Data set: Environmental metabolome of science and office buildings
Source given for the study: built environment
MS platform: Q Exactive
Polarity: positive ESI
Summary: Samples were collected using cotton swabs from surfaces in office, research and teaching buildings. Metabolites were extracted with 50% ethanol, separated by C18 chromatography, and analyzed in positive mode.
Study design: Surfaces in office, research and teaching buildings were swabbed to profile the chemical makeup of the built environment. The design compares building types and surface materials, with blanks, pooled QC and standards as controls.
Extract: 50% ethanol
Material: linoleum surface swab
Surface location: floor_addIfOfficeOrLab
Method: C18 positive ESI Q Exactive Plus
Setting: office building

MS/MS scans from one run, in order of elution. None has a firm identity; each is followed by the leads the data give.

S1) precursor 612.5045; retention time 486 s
71.0856 100 C5H11+
57.0702 87 C4H9+
85.1012 72 C6H13+
89.0596 47
133.0858 32
315.2888 24 C19H39O3+
117.0909 21 C6H13O2+
87.0441 15 C4H7O2+
69.0700 15 C5H9+
99.1168 15 C7H15+
97.1012 14 C7H13+
111.1168 13 C8H15+
83.0855 13 C6H11+
95.0856 12 C7H11+
113.1325 12 C8H17+
81.0699 11 C6H9+
175.1325 11 C9H19O3+
73.0647 11 C4H9O+
59.0494 10 C3H7O+
221.1379 10
131.1066 9 C7H15O2+
109.1011 9 C8H13+
Result: Ion C32H70NO9+, likely [M+NH4]+ of C32H66O9; structure open.
Structure candidates for C32H66O9 [M+NH4]+, most likely first: CCCCCCCCCCCCCCCCOCCOCCOCCOCCOCCOCCOCCOCCO 0.48 | CCCCCCCCCCCCCCCCC(O)COCCOCCOCCOCCOCCOCCOCCO 0.04 | other 0.48

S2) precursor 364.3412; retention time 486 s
89.0596 100
151.0963 76 C6H15O4+
71.0855 39 C5H11+
57.0701 39 C4H9+
85.1011 28 C6H13+
133.0858 26
347.3155 26 C20H43O4+ (loss of NH3)
69.0699 8 C5H9+
97.1011 7 C7H13+
83.0854 6 C6H11+
81.0697 6 C6H9+
130.0859 6
107.0704 6 C4H11O3+
95.0854 6 C7H11+
109.1014 5 C8H13+
59.0494 5 C3H7O+
348.3188 4
103.0754 4
99.1167 3
73.0647 3
121.1007 3
Result: [M+NH4]+ of C20H42O4; a weak lead is 2-[2-(2-tetradecoxyethoxy)ethoxy]ethanol, CCCCCCCCCCCCCCOCCOCCOCCO or something close to it. Likely class: Organooxygen compounds.
Structure candidates for C20H42O4 [M+NH4]+, most likely first: 2-[2-(2-tetradecoxyethoxy)ethoxy]ethanol, CCCCCCCCCCCCCCOCCOCCOCCO 0.63 | other 0.37

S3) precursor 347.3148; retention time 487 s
89.0596 100
151.0963 43 C6H15O4+
71.0855 41 C5H11+
57.0701 41 C4H9+
85.1011 27 C6H13+
133.0858 20
130.0862 10
107.0703 9 C4H11O3+
97.1012 5 C7H13+
59.0493 5 C3H7O+
69.0698 5 C5H9+
95.0855 4
83.0855 4
81.0700 3
113.0598 3
Result: Likely 2-[2-(2-tetradecoxyethoxy)ethoxy]ethanol, CCCCCCCCCCCCCCOCCOCCOCCO or a close isomer (C20H42O4, [M+H]+). Likely class: Organooxygen compounds.
Structure candidates for C20H42O4 [M+H]+, most likely first: 2-[2-(2-tetradecoxyethoxy)ethoxy]ethanol, CCCCCCCCCCCCCCOCCOCCOCCO 0.70 | other 0.30

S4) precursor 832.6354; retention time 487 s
89.0596 100 C4H9O2+
71.0856 78 C5H11+
85.1011 55 C6H13+
133.0859 46 C6H13O3+
117.0909 30 C6H13O2+
73.0648 24 C4H9O+
87.0440 23 C4H7O2+
177.1119 19 C8H17O4+
184.0734 16 C9H12O4+•
97.1011 14 C7H13+
59.0494 13 C3H7O+
69.0699 12 C5H9+
83.0855 11 C6H11+
183.2109 10 C13H27+
161.1172 10 C8H17O3+
99.1167 10 C7H15+
125.0960 10
95.0856 9 C7H11+
131.1066 9 C7H15O2+
130.0864 9
271.2638 9 C17H35O2+
81.0698 8 C6H9+
Result: [M+NH4]+ of C42H86O14; a weak lead is CCCCCCCCCCCCCCCCOCCOCCOCCOCCOCCOCCOCCOCCOCCOCCOCCOCCOCCO or something close to it. Likely class: Organooxygen compounds.
Structure candidates for C42H86O14 [M+NH4]+, most likely first: CCCCCCCCCCCCCCCCOCCOCCOCCOCCOCCOCCOCCOCCOCCOCCOCCOCCOCCO 0.53 | other 0.47

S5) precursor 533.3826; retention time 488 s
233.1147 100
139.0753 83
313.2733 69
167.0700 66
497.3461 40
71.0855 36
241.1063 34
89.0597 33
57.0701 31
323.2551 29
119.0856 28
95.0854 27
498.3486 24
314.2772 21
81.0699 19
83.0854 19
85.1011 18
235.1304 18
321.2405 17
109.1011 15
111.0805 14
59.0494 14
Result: Low-mass fragments fit 119.0856 C9H11+, 111.0805 C7H11O+, 109.1011 C8H13+, 95.0854 C7H11+, 89.0597 C4H9O2+, 85.1011 C6H13+, 83.0854 C6H11+, 81.0699 C6H9+, 71.0855 C5H11+, 59.0494 C3H7O+, 57.0701 C4H9+. Often a marker: 89.0597 (polyethylene glycol unit); isomers are possible. No confident formula. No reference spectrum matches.

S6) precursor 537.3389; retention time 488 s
537.3364 100 C28H50NaO8+ (precursor)
71.0855 18 C5H11+
89.0596 18
57.0701 17 C4H9+
85.1011 11 C6H13+
225.0733 9 C9H14NaO5+
81.0699 7 C6H9+
95.0854 6 C7H11+
59.0494 5 C3H7O+
109.1010 5 C8H13+
97.1012 5 C7H13+
83.0854 5 C6H11+
209.1169 5 C12H17O3+
133.0858 5
69.0698 5 C5H9+
125.0964 4
67.0542 4 C5H7+
87.0440 4 C4H7O2+
227.1266 3 C12H19O4+
111.0803 3 C7H11O+
107.0850 3 C8H11+
135.1164 3 C10H15+
Result: Ion C28H50NaO8+, likely [M+Na]+ of C28H50O8; structure open. Another ion of the same compound would help confirm this.

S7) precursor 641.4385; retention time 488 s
641.4401 100 C39H61O7+ (precursor)
71.0856 68 C5H11+
57.0701 65 C4H9+
89.0597 54
95.0854 51 C7H11+
85.1012 45 C6H13+
109.1012 42 C8H13+
81.0698 38 C6H9+
453.3356 38 C30H45O3+
435.3244 30 C30H43O2+
107.0854 29 C8H11+
133.0859 28
83.0854 26 C6H11+
97.1012 26 C7H13+
121.1010 25 C9H13+
69.0699 24 C5H9+
623.4277 23
137.1324 22 C10H17+
93.0698 22 C7H9+
155.1429 20 C10H19O+
125.0962 19
133.1010 18 C10H13+
Result: Tentative composition C39H61O7+.

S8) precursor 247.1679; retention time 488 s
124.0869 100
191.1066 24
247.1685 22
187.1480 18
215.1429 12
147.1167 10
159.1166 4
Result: Possibly a dimer of the ion at 124.0869. Low-mass fragments fit 147.1167 C11H15+, 124.0869 C6H10N3+. No confident formula. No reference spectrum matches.

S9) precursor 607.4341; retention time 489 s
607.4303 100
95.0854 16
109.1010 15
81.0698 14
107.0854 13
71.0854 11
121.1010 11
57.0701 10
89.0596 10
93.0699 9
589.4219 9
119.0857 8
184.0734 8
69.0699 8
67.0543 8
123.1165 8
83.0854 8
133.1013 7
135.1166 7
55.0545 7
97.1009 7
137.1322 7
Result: Low-mass fragments fit 137.1322 C10H17+, 135.1166 C10H15+, 133.1013 C10H13+, 123.1165 C9H15+, 121.1010 C9H13+, 119.0857 C9H11+, 109.1010 C8H13+, 107.0854 C8H11+, 97.1009 C7H13+, 95.0854 C7H11+, 93.0699 C7H9+, 89.0596 C4H9O2+, 83.0854 C6H11+, 81.0698 C6H9+, 71.0854 C5H11+, 69.0699 C5H9+, 67.0543 C5H7+, 57.0701 C4H9+, 55.0545 C4H7+. Often a marker: 89.0596 (polyethylene glycol unit); isomers are possible. No confident formula. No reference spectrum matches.

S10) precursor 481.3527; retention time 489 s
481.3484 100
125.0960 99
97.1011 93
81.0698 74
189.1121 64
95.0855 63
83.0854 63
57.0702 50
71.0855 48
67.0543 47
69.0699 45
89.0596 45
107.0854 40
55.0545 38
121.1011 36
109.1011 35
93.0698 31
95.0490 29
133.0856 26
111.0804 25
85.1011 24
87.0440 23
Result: Candidate ion formulas, none certain: C28H49O6+ 0.85. The first would be C28H48O6 as [M+H]+. Assuming C28H49O6+: assigned ions: 189.1121 C9H17O4+, 121.1011 C9H13+, 111.0804 C7H11O+, 109.1011 C8H13+, 107.0854 C8H11+, 97.1011 C7H13+, 95.0855 C7H11+, 95.0490 C6H7O+, 93.0698 C7H9+, 87.0440 C4H7O2+, 85.1011 C6H13+, 83.0854 C6H11+, 81.0698 C6H9+, 71.0855 C5H11+, 69.0699 C5H9+, 67.0543 C5H7+, 57.0702 C4H9+, 55.0545 C4H7+. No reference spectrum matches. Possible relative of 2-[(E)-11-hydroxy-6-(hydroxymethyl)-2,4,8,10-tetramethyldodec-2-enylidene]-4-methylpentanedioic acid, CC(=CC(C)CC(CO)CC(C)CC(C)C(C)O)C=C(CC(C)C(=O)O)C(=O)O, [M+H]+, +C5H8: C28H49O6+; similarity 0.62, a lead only.

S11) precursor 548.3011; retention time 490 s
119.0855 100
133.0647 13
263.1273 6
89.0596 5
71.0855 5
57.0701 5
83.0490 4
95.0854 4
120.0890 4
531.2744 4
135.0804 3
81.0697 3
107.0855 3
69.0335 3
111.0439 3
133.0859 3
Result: Candidate ion formulas, none certain: C33H42NO6+ 0.60. Assuming C33H42NO6+: assigned ions: 263.1273 C15H19O4+, 133.0647 C9H9O+, 119.0855 C9H11+, 95.0854 C7H11+, 83.0490 C5H7O+, 71.0855 C5H11+, 57.0701 C4H9+. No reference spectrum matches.

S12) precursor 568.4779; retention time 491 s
71.0855 100 C5H11+
255.2316 95 C16H31O2+
57.0701 90 C4H9+
85.1011 70 C6H13+
89.0596 47
131.1067 21 C7H15O2+
59.0494 19 C3H7O+
87.0441 19 C4H7O2+
177.1122 18
271.2627 17 C17H35O2+
99.1168 16 C7H15+
69.0699 14 C5H9+
133.0857 14
113.1323 13 C8H17+
83.0855 13 C6H11+
81.0699 12 C6H9+
95.0855 11 C7H11+
97.1013 11 C7H13+
117.0907 10 C6H13O2+
111.1169 10 C8H15+
109.1010 10 C8H13+
256.2352 9
Result: Ion C30H66NO8+, likely [M+NH4]+ of C30H62O8; structure open. Likely class: Organooxygen compounds.
Structure candidates for C30H62O8 [M+NH4]+, most likely first: CCCCCCCCCCCCCOCC(C)OCC(C)OCC(C)OCCOCCOCCOCCO 0.20 | CCCCCCCCCCCCCOCCOCCOCCOCCOCCOCCOCCOC(C)C 0.05 | other 0.75

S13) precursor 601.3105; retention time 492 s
601.3105 100 C28H51NaO10P+ (precursor)
315.0963 35 C12H21NaO6P+
259.0339 19 C8H13NaO6P+
179.0676 15 C8H12NaO3+
499.2426 15 C23H41NaO8P+
527.2376 14 C24H41NaO9P+ (loss of C4H10O)
545.2480 8 C24H43NaO10P+ (loss of C4H8)
471.1747 6 C20H33NaO9P+
443.1797 5 C19H33NaO8P+
213.0284 4 C7H11NaO4P+
177.0286 4 C4H11NaO4P+
501.2579 3 C23H43NaO8P+
316.0999 2
500.2465 2
369.1067 2 C15H23NaO7P+
528.2408 2
425.1691 2 C19H31NaO7P+
287.1008 2 C11H21NaO5P+
215.0440 2 C7H13NaO4P+
241.0233 1 C8H11NaO5P+
356.1231 1
427.1849 1
Result: Ion C28H51NaO10P+, likely [M+Na]+ of C28H51O10P; structure open.

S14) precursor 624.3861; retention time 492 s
262.9948 100 C8H8O8P+
180.9894 68 C4H6O6P+
234.9998 37 C7H8O7P+
449.1929 35
319.0573 20 C12H16O8P+
244.9843 18 C8H6O7P+
375.1195 14
237.0518 14 C8H14O6P+
579.3287 12 C28H52O10P+ (loss of C2H7N)
219.0049 12 C7H8O6P+
505.2555 11
162.9788 8 C4H4O5P+
222.0157 8 C6H9NO6P+
293.1147 8 C12H22O6P+
393.1299 7
57.0702 7 C4H9+
95.0854 7 C7H11+
523.2671 7 C24H44O10P+
304.0215 7
89.0596 6 C4H9O2+
109.1011 6 C8H13+
81.0698 6 C6H9+
Result: Tentative composition C30H59NO10P+.

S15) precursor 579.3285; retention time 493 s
262.9948 100 C8H8O8P+
180.9894 80 C4H6O6P+
234.9999 50 C7H8O7P+
319.0572 22
244.9843 21 C8H6O7P+
449.1930 18 C20H34O9P+
237.0519 16 C8H14O6P+
219.0050 14 C7H8O6P+
162.9788 14 C4H4O5P+
375.1198 11
152.9946 10 C3H6O5P+
216.9893 9 C7H6O6P+
393.1305 8 C16H26O9P+
293.1145 7 C12H22O6P+
222.0160 6
304.0213 5
55.0181 5 C3H3O+
191.0101 5 C6H8O5P+
263.9983 5
57.0702 5 C4H9+
145.0047 4 C5H6O3P+
275.0677 4
Result: Tentative composition C28H52O10P+.

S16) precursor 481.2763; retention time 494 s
481.2740 100 C24H42NaO8+ (precursor)
97.1012 16 C7H13+
125.0960 13
57.0701 13 C4H9+
81.0698 12 C6H9+
71.0855 12 C5H11+
95.0855 11 C7H11+
83.0855 10 C6H11+
189.1114 9 C9H17O4+
85.1011 9 C6H13+
89.0596 8 C4H9O2+
69.0699 8 C5H9+
109.1011 7 C8H13+
121.1010 7 C9H13+
67.0543 7 C5H7+
97.0648 6 C6H9O+
107.0854 6 C8H11+
207.1015 6 C12H15O3+
55.0546 6 C4H7+
125.0596 6 C7H9O2+
95.0490 5 C6H7O+
225.1121 5 C12H17O4+
Result: Ion C24H42NaO8+, likely [M+Na]+ of C24H42O8; structure open. Likely class: Carboxylic acids and derivatives. Another ion of the same compound would help confirm this.

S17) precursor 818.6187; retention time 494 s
89.0596 100 C4H9O2+
133.0858 55 C6H13O3+
71.0855 30 C5H11+
57.0701 24 C4H9+
177.1120 23 C8H17O4+
85.1011 20 C6H13+
87.0439 14 C4H7O2+
73.0647 11 C4H9O+
117.0909 10 C6H13O2+
184.0734 8
130.0862 8
83.0853 7 C6H11+
97.1012 7 C7H13+
299.2942 6 C19H39O2+
69.0699 5 C5H9+
221.1378 4 C10H21O5+
81.0697 4 C6H9+
131.0703 4 C6H11O3+
111.1165 4
95.0854 4
343.3194 4
109.1013 3
Result: [M+NH4]+ of C41H84O14; a weak lead is CCCCCCCCCCCCCCCOCCOCCOCCOCCOCCOCCOCCOCCOCCOCCOCCOCCOCCO or something close to it. Likely class: Organooxygen compounds.
Structure candidates for C41H84O14 [M+NH4]+, most likely first: CCCCCCCCCCCCCCCOCCOCCOCCOCCOCCOCCOCCOCCOCCOCCOCCOCCOCCO 0.50 | other 0.50

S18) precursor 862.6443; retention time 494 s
89.0596 100 C4H9O2+
133.0859 63 C6H13O3+
71.0856 34 C5H11+
177.1119 23 C8H17O4+
85.1011 22 C6H13+
87.0440 19 C4H7O2+
97.1011 14 C7H13+
184.0733 14 C9H12O4+•
130.0864 13
95.0853 13 C7H11+
109.1012 11 C8H13+
125.0960 11
81.0699 11 C6H9+
69.0700 10 C5H9+
117.0907 10 C6H13O2+
83.0853 10 C6H11+
107.0856 10 C8H11+
227.1273 10 C12H19O4+
73.0647 9 C4H9O+
67.0543 8 C5H7+
299.2942 7 C19H39O2+
121.1011 7 C9H13+
Result: Tentative composition C43H92NO15+.
Structure candidates for C43H88O15 [M+NH4]+, most likely first: CCCCCCCCCCCCCCCOCCOCCOCCOCCOCCOCCOCCOCCOCCOCCOCCOCCOCCOCCO 0.49 | other 0.51

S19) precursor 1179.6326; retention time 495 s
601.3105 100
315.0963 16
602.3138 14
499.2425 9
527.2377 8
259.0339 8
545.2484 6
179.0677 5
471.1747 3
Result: Tentative composition C56H102NaO20P2+. Another ion of the same compound would help confirm this. Some main peaks are unassigned, so the spectrum may be mixed.

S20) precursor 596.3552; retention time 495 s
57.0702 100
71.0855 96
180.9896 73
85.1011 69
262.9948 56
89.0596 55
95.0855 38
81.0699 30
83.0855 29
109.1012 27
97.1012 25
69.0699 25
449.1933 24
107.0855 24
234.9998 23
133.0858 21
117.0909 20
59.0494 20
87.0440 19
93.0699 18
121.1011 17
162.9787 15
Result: Low-mass fragments fit 133.0858 C6H13O3+, 121.1011 C9H13+, 117.0909 C6H13O2+, 109.1012 C8H13+, 107.0855 C8H11+, 97.1012 C7H13+, 95.0855 C7H11+, 93.0699 C7H9+, 89.0596 C4H9O2+, 87.0440 C4H7O2+, 85.1011 C6H13+, 83.0855 C6H11+, 81.0699 C6H9+, 71.0855 C5H11+, 69.0699 C5H9+, 59.0494 C3H7O+, 57.0702 C4H9+. Often a marker: 133.0858 (polyethylene glycol unit), 89.0596 (polyethylene glycol unit); isomers are possible. Candidate ion formulas, none certain: C28H55NO10P+ 0.49; C33H51NNaO7+ 0.13. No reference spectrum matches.

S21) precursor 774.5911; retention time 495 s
89.0596 100 C4H9O2+
133.0859 57 C6H13O3+
57.0701 29 C4H9+
71.0855 29 C5H11+
85.1011 22 C6H13+
177.1120 21 C8H17O4+
87.0440 12 C4H7O2+
73.0647 10 C4H9O+
117.0910 9 C6H13O2+
130.0862 8
97.1011 8 C7H13+
83.0854 7 C6H11+
299.2945 6 C19H39O2+
69.0699 4 C5H9+
81.0700 4 C6H9+
184.0729 4
221.1384 4 C10H21O5+
131.0702 4
95.0856 4
757.5724 3
111.1167 3
774.5947 3 C39H84NO13+ (precursor)
Result: Ion C39H84NO13+, likely [M+NH4]+ of C39H80O13; structure open.
Structure candidates for C39H80O13 [M+NH4]+, most likely first: CCCCCCCCCCCCCCCOCCOCCOCCOCCOCCOCCOCCOCCOCCOCCOCCOCCO 0.08 | CCCCCCCCCCCCCOCC(C)OCC(C)OCCOCCOCCOCCOCCOCCOCCOCCOCCOCCO (in silico) 0.03 | CCCCCCCCCCCCOCC(C)OCC(C)OCC(C)OCCOCCOCCOCCOCCOCCOCCOCCOCCO (in silico) 0.03 | other 0.86

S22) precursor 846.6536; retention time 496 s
71.0855 100 C5H11+
89.0596 83 C4H9O2+
85.1011 70 C6H13+
133.0858 42 C6H13O3+
117.0909 37 C6H13O2+
283.2628 29 C18H35O2+
73.0648 25 C4H9O+
87.0440 23 C4H7O2+
177.1122 21 C8H17O4+
184.0732 19 C9H12O4+•
69.0699 18 C5H9+
59.0494 17 C3H7O+
97.1011 14 C7H13+
99.1169 12 C7H15+
83.0854 12 C6H11+
271.2629 11 C17H35O2+
113.1325 11 C8H17+
111.1167 11 C8H15+
161.1170 10 C8H17O3+
183.2106 10 C13H27+
81.0698 9 C6H9+
95.0854 9 C7H11+
Result: Ion C43H92NO14+, likely [M+NH4]+ of C43H88O14; structure open. Likely class: Organooxygen compounds.
Structure candidates for C43H88O14 [M+NH4]+, most likely first: CCCCCCCCCCCCOCC(C)OCC(C)OCC(C)OCC(C)OCC(C)OCCOCCOCCOCCOCCOCCOCCOCCO (in silico) 0.14 | other 0.86
